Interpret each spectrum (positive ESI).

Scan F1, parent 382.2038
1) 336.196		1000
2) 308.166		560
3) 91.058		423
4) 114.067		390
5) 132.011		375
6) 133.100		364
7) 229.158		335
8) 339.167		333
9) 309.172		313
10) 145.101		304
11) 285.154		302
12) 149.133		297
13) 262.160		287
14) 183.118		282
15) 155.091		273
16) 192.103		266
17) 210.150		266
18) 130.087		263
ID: Best ion formula, uncertain: C20H32NO4S+. This scan alone may not settle the call. Elutes at 6.9 min.

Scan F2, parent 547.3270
1) 422.243		1000 C25H32N3O3+ (loss of C7H11NO)
2) 255.149		397 C16H19N2O+
3) 423.246		298
4) 547.327		202 C32H43N4O4+ (precursor)
5) 256.151		61
6) 424.251		51
7) 271.145		39
8) 362.220		38
ID: Ion C32H43N4O4+, likely [M+H]+ of C32H42N4O4; structure open. Elutes at 6.6 min.

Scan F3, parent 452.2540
1) 160.076		1000 C10H10NO+
2) 130.066		194 C9H8N+
3) 180.102		116 C10H14NO2+
4) 161.078		111
5) 399.325		90
6) 168.101		87 C9H14NO2+
7) 132.081		51 C9H10N+
8) 253.192		50 C14H25N2O2+ (loss of C12H9NO2)
9) 413.262		48
10) 147.116		47 C11H15+
11) 227.178		44
12) 414.276		36
13) 215.175		36
14) 133.099		34
15) 150.098		33
16) 271.202		33
ID: Best ion formula, uncertain: C26H34N3O4+. Elutes at 6.9 min.

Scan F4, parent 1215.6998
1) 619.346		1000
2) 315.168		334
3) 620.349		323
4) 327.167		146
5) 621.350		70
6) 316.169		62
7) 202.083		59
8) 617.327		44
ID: Best ion formula, uncertain: C66H96N8NaO12+. Some main peaks are unassigned, so the spectrum may be mixed. Elutes at 7.1 min.

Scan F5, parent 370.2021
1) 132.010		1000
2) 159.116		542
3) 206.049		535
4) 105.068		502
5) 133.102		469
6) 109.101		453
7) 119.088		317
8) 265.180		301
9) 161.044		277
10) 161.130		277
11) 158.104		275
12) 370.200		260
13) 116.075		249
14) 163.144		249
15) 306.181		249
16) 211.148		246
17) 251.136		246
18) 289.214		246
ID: Best ion formula, uncertain: C19H32NO4S+. This scan alone may not settle the call. Elutes at 6.9 min.

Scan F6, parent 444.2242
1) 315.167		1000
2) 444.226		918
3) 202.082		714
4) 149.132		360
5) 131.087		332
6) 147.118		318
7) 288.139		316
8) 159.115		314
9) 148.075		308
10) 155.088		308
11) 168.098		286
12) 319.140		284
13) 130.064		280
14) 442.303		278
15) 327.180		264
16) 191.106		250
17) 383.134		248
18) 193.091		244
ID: Composition C25H31N3NaO3+; not identified further. Another ion of the same compound would help confirm this. Elutes at 6.8 min.

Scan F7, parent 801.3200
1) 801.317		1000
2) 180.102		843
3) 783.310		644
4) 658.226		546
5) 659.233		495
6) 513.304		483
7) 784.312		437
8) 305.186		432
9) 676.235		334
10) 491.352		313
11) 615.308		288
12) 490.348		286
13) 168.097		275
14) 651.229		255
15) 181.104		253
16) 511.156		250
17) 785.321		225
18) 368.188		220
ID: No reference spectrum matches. Formula: undetermined. Mass differences fit H2O to 783.310. Elutes at 6.5 min.

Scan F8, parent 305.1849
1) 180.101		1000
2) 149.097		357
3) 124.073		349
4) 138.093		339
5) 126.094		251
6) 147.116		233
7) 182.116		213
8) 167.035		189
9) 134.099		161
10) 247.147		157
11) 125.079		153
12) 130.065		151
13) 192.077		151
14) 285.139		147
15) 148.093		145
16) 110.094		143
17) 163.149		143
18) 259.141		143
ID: Best ion formula, uncertain: C17H25N2O3+. Elutes at 6.7 min.

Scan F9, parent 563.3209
1) 180.102		1000 C10H14NO2+
2) 420.226		935 C25H30N3O3+ (loss of C7H13NO2)
3) 421.231		668
4) 545.307		526
5) 422.238		281
6) 255.150		256
7) 546.313		252
8) 377.242		221 C21H33N2O4+ (loss of C11H10N2O)
9) 362.220		207 C20H30N2O4+•
10) 561.342		195
11) 348.203		169 C19H28N2O4+•
12) 378.246		135
13) 257.167		121
14) 527.300		115 C32H39N4O3+ (loss of 2 H2O)
15) 301.151		111 C12H21N4O5+
16) 403.223		96 C22H31N2O5+ (loss of C10H12N2)
17) 406.209		87
18) 404.229		86
ID: Ion C32H43N4O5+, likely [M+H]+ of C32H42N4O5; structure open. Elutes at 6.7 min.

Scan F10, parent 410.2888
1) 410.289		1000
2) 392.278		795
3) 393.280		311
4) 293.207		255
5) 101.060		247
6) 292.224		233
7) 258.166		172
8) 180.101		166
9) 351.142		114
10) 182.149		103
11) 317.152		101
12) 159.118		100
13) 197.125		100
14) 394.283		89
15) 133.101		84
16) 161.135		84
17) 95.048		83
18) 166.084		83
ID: Best ion formula, uncertain: C23H40NO5+. Elutes at 6.6 min.

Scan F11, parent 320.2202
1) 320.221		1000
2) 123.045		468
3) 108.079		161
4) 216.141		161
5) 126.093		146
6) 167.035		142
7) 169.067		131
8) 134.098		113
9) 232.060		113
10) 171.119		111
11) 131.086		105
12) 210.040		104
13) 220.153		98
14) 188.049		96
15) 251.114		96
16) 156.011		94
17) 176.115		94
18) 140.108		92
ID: Composition C19H30NO3+; not identified further. This scan alone may not settle the call. Elutes at 7.0 min.

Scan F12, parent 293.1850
1) 107.049		1000 C7H7O+ (loss of C9H18N2O2)
2) 121.065		910 C8H9O+ (loss of C8H16N2O2)
3) 147.081		351 C10H11O+ (loss of C6H14N2O2)
4) 108.083		294
5) 148.080		174
6) 173.058		141
7) 166.087		139
8) 145.063		135
9) 103.052		134
10) 109.105		132
11) 221.110		132
12) 151.112		125 C10H15O+ (loss of C6H10N2O2)
13) 189.082		115
14) 145.100		114
15) 168.103		112 C9H14NO2+ (loss of C7H11NO)
16) 260.156		106
17) 159.104		89
18) 212.091		89
ID: Ion C16H25N2O3+, likely [M+H]+ of C16H24N2O3; structure open. Elutes at 6.6 min.

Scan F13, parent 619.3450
1) 315.167		1000
2) 202.084		642 C10H13NNaO2+
3) 327.167		310
4) 540.006		282
5) 619.344		239 C33H48N4NaO6+ (precursor)
6) 316.170		168
7) 148.073		122 C7H11NNaO+
8) 313.151		120
9) 475.992		107
10) 180.101		106 C10H14NO2+
11) 477.986		106
12) 558.016		97
13) 203.085		93
14) 325.150		74 C14H21N4O5+
15) 393.971		67
16) 328.171		63
17) 617.324		54
18) 415.972		51
ID: [M+Na]+ of C33H48N4O6, probably Stercobilinogen, CCC1C(=O)NC(Cc2[nH]c(Cc3[nH]c(CC4NC(=O)C(C)C4CC)c(C)c3CCC(=O)O)c(CCC(=O)O)c2C)C1C. Elutes at 7.0 min.
Structure candidates for C33H48N4O6 [M+Na]+, most likely first: 71% Stercobilinogen, CCC1C(=O)NC(Cc2[nH]c(Cc3[nH]c(CC4NC(=O)C(C)C4CC)c(C)c3CCC(=O)O)c(CCC(=O)O)c2C)C1C; 29% other

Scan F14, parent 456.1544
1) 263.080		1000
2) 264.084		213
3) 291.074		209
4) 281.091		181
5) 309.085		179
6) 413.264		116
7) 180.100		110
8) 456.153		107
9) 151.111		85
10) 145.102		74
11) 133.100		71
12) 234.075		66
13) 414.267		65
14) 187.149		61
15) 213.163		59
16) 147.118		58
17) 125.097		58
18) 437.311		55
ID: Best ion formula, uncertain: C26H22N3O5+. Elutes at 7.0 min.

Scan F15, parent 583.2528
1) 297.123		1000 C17H17N2O3+
2) 583.255		792 C33H35N4O6+ (precursor)
3) 298.125		300
4) 180.101		149
5) 291.169		126 C16H23N2O3+
6) 168.102		70 C9H14NO2+
7) 144.082		68
8) 273.161		64
9) 269.132		60 C21H17+
10) 279.112		60 C17H15N2O2+
11) 275.177		58
12) 253.134		58 C16H17N2O+
13) 523.262		56
14) 299.137		56
15) 257.163		56
16) 581.335		53
17) 470.271		50
18) 539.254		45
ID: Ion C33H35N4O6+, likely [M+H]+ of C33H34N4O6; structure open. Elutes at 6.6 min.

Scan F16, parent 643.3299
1) 180.101		1000 C10H14NO2+
2) 303.169		799
3) 223.106		322
4) 516.231		189
5) 433.195		184
6) 181.105		180
7) 291.168		167
8) 431.181		157
9) 305.184		154
10) 301.152		150
11) 304.170		145
12) 224.095		137 C14H12N2O+•
13) 206.082		124
14) 607.307		118 C28H43N6O9+ (loss of 2 H2O)
15) 435.207		111 C17H31N4O9+
16) 484.235		111
17) 162.091		109 C10H12NO+
18) 224.102		109 C10H14N3O3+
ID: Best ion formula, uncertain: C28H47N6O11+. The call may need more than this one scan. Elutes at 6.5 min.

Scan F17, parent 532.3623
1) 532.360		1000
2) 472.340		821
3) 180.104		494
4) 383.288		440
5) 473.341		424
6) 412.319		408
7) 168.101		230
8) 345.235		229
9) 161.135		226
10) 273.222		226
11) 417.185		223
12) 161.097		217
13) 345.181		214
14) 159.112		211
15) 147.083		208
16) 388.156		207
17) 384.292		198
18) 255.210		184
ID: Best ion formula, uncertain: C31H50NO6+. Elutes at 6.6 min.

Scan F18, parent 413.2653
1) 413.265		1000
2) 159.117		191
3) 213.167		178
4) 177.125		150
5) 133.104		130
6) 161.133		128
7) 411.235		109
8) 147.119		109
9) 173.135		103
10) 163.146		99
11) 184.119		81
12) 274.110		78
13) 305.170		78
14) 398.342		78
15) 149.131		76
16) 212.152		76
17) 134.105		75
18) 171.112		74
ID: Ion C24H38NaO4+, likely [M+Na]+ of C24H38O4; structure open. Elutes at 7.0 min.

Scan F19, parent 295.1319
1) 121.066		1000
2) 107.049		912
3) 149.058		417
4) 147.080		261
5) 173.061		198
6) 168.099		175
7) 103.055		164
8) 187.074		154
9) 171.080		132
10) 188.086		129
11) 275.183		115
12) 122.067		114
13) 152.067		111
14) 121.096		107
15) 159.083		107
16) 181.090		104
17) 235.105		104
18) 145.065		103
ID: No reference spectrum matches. Formula: undetermined. Small ions: 107.049 C7H7O+. Elutes at 6.6 min.

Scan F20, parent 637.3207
1) 345.143		1000 C18H21N2O5+
2) 180.102		271 C10H14NO2+
3) 346.146		261
ID: Best ion formula, uncertain: C34H45N4O8+. Elutes at 6.9 min.

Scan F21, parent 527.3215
1) 342.217		1000 C20H28N3O2+ (loss of C9H15NO3)
2) 402.238		412 C22H32N3O4+ (loss of C7H11NO)
3) 467.300		262 C27H39N4O3+ (loss of C2H4O2)
4) 384.226		250
5) 343.219		245
6) 527.321		235 C29H43N4O5+ (precursor)
7) 180.102		231 C10H14NO2+
8) 168.100		209 C7H12N4O+•
9) 328.193		153
10) 150.091		116 C9H12NO+
11) 388.216		80
12) 508.349		78
13) 289.165		76 C15H21N4O2+
14) 454.261		74
15) 344.221		74
16) 385.228		74
17) 133.102		71
18) 464.211		70
ID: Best ion formula, uncertain: C29H43N4O5+. This scan alone may not settle the call. Elutes at 6.5 min.

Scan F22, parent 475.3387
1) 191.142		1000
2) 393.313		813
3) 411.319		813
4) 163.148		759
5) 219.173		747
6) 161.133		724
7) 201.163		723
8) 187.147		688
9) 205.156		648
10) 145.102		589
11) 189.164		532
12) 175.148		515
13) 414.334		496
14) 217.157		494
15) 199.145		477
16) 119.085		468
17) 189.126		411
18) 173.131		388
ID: Best ion formula, uncertain: C29H47O5+. This scan alone may not settle the call. Elutes at 6.8 min.

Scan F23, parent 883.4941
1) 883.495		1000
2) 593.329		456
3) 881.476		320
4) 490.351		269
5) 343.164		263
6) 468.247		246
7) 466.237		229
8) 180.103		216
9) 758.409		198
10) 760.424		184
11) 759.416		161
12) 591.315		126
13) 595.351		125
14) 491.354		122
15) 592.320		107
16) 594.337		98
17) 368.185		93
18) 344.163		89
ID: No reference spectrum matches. Formula: undetermined. Elutes at 6.5 min.

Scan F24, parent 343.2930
1) 240.231		1000 C15H30NO+ (loss of C4H9NO2)
2) 241.235		196
3) 183.173		107
4) 223.120		64
5) 218.080		38
6) 287.211		38
7) 111.080		37
8) 175.085		37
9) 123.120		35
10) 133.102		32
11) 168.107		32
12) 149.070		30
ID: Best ion formula, uncertain: C19H39N2O3+. This scan alone may not settle the call. Elutes at 6.9 min.

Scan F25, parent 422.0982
1) 286.025		1000 C15H9ClNO3+ (loss of C5H12O4)
2) 288.023		309
3) 295.143		254
4) 318.052		225 C16H13ClNO4+ (loss of C4H8O3)
5) 258.032		195 C14H9ClNO2+ (loss of C6H12O5)
6) 287.029		153
7) 260.028		108
8) 296.145		77
9) 422.097		61 C20H21ClNO7+ (precursor)
10) 166.086		56 C9H12NO2+
11) 289.027		51
12) 320.048		50
13) 180.101		49
14) 130.065		40 C9H8N+
15) 314.054		33
16) 259.033		33
17) 319.055		31
ID: [M+H]+ of C20H20ClNO7, probably O-Des[2-aminoethyl]-O-carboxymethyl dehydroamlodipine, CCOC(=O)c1c(COCC(=O)O)nc(C)c(C(=O)OC)c1-c1ccccc1Cl. Elutes at 6.6 min.
Structure candidates for C20H20ClNO7 [M+H]+, most likely first: 85% O-Des[2-aminoethyl]-O-carboxymethyl dehydroamlodipine, CCOC(=O)c1c(COCC(=O)O)nc(C)c(C(=O)OC)c1-c1ccccc1Cl; 15% other

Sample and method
Organism or sample type: Homo sapiens
Acquired on: maXis
Material: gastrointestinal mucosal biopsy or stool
Method: aqueous extract, maXis
Title: Human dataset
